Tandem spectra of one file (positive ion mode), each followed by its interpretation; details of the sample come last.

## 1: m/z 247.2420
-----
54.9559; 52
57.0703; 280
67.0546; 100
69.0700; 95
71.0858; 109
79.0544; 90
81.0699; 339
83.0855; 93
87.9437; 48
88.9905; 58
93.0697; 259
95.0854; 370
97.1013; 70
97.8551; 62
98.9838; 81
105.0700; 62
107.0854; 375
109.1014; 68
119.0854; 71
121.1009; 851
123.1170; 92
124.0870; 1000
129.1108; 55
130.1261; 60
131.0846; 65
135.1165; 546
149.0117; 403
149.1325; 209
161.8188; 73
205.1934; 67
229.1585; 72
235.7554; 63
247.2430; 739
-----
Composition C18H31+; not identified further. Confidence 1.00. Observed at 6.4 min.
Fragment ions: 57.0703 C4H9+ | 67.0546 C5H7+ | 69.0700 C5H9+ | 71.0858 C5H11+ | 79.0544 C6H7+ | 81.0699 C6H9+ | 83.0855 C6H11+ | 93.0697 C7H9+ | 95.0854 C7H11+ | 97.1013 C7H13+ | 105.0700 C8H9+ | 107.0854 C8H11+ | 109.1014 C8H13+ | 119.0854 C9H11+ | 121.1009 C9H13+ | 123.1170 C9H15+ | 135.1165 C10H15+ | 149.1325 C11H17+ | 247.2430 C18H31+ precursor

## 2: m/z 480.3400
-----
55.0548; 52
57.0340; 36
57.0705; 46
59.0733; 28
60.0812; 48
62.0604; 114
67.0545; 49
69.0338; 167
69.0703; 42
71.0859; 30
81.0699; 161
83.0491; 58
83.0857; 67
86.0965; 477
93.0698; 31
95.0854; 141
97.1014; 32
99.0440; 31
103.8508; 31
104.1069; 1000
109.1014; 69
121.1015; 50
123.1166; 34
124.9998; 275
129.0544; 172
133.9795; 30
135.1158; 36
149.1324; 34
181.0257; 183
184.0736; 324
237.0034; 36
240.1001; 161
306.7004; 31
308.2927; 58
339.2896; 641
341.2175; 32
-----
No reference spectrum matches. No formula scored well. Small ions: 129.0544 C6H9O3+, 121.1015 C9H13+, 109.1014 C8H13+, 104.1069 C5H14NO+, 95.0854 C7H11+, 86.0965 C5H12N+, 83.0857 C6H11+, 83.0491 C5H7O+, 81.0699 C6H9+, 69.0338 C4H5O+, 62.0604 C2H8NO+, 55.0548 C4H7+. Observed at 6.5 min.

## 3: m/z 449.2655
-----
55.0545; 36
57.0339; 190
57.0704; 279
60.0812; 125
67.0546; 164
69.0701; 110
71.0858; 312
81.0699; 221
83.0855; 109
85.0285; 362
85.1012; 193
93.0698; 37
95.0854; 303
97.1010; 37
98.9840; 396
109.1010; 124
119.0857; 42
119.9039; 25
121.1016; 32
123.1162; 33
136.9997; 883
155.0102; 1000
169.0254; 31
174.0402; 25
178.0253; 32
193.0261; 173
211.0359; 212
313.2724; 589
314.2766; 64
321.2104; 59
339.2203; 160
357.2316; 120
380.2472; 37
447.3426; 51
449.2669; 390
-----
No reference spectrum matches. No formula scored well. Small ions: 109.1010 C8H13+, 95.0854 C7H11+, 85.1012 C6H13+, 85.0285 C4H5O2+, 83.0855 C6H11+, 81.0699 C6H9+, 71.0858 C5H11+, 69.0701 C5H9+, 67.0546 C5H7+, 60.0812 C3H10N+, 57.0704 C4H9+, 57.0339 C3H5O+. Observed at 6.5 min.

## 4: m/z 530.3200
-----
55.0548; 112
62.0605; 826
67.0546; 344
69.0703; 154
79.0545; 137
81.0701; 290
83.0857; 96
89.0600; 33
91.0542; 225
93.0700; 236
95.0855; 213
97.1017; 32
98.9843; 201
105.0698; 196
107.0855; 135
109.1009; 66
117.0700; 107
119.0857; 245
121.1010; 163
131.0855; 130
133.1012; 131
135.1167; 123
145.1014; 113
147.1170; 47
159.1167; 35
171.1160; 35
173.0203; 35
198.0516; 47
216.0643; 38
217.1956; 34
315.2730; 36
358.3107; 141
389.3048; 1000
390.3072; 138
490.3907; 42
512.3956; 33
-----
Tentative composition C25H50NNaO7P+. The call may need more than this one scan. Confidence 0.55. Observed at 6.5 min.
Fragment ions: 55.0548 C4H7+ | 62.0605 C2H8NO+ | 67.0546 C5H7+ | 69.0703 C5H9+ | 79.0545 C6H7+ | 81.0701 C6H9+ | 83.0857 C6H11+ | 91.0542 C7H7+ | 93.0700 C7H9+ | 95.0855 C7H11+ | 105.0698 C8H9+ | 107.0855 C8H11+ | 109.1009 C8H13+ | 117.0700 C9H9+ | 119.0857 C9H11+ | 121.1010 C9H13+ | 131.0855 C10H11+ | 133.1012 C10H13+ | 135.1167 C10H15+ | 145.1014 C11H13+ | 147.1170 C11H15+ | 358.3107 C24H40NO+

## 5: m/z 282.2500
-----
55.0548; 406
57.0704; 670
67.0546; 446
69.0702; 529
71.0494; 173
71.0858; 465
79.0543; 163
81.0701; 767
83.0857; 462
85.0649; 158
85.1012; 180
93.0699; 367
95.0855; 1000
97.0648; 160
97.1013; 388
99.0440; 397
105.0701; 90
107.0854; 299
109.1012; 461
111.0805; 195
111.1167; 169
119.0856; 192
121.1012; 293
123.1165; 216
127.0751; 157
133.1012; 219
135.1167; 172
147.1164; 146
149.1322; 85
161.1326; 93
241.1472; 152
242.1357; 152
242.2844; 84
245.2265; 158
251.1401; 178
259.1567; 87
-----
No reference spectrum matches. No formula scored well. Small ions: 85.1012 C6H13+, 81.0701 C6H9+, 79.0543 C6H7+, 71.0858 C5H11+, 71.0494 C4H7O+, 69.0702 C5H9+, 67.0546 C5H7+, 57.0704 C4H9+, 55.0548 C4H7+. Observed at 6.6 min.

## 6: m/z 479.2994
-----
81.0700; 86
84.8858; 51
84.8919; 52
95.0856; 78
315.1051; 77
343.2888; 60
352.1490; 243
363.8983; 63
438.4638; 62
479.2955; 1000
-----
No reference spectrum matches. No formula scored well. Small ions: 95.0856 C7H11+, 81.0700 C6H9+. Observed at 6.6 min.

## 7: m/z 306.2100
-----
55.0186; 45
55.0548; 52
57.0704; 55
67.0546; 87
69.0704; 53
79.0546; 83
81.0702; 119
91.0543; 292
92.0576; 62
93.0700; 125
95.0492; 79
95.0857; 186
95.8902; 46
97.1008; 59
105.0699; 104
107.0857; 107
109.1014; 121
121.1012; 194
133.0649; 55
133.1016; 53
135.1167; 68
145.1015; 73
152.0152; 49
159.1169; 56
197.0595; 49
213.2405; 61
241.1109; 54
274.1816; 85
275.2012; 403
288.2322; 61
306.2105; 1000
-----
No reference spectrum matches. No formula scored well. Small ions: 105.0699 C8H9+, 97.1008 C7H13+, 95.0857 C7H11+, 95.0492 C6H7O+, 93.0700 C7H9+, 91.0543 C7H7+, 81.0702 C6H9+, 79.0546 C6H7+, 69.0704 C5H9+, 67.0546 C5H7+, 57.0704 C4H9+, 55.0548 C4H7+. Observed at 6.7 min.

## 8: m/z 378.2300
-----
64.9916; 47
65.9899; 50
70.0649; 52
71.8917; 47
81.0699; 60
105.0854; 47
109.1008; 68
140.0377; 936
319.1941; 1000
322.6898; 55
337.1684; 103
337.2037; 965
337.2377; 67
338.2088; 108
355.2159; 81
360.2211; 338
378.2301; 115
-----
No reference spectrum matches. Candidate ion formulas, none certain: C18H36NO5S+ 0.45; C20H33N3O2P+ 0.15. Small ions: 109.1008 C8H13+, 81.0699 C6H9+, 70.0649 C4H8N+. Observed at 6.7 min.

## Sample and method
Source: Mus musculus
Acquired on: Q Exactive
Extract: methanol-water (4:1)
Treatment: control (no sleep deprivation)
Material: serum
Method: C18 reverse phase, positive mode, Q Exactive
Strain: C57BL/6N
Health: healthy
Data set: ONR Primary - plasma
Tags: sleep, GNPS, plasma, metabolomics
MassIVE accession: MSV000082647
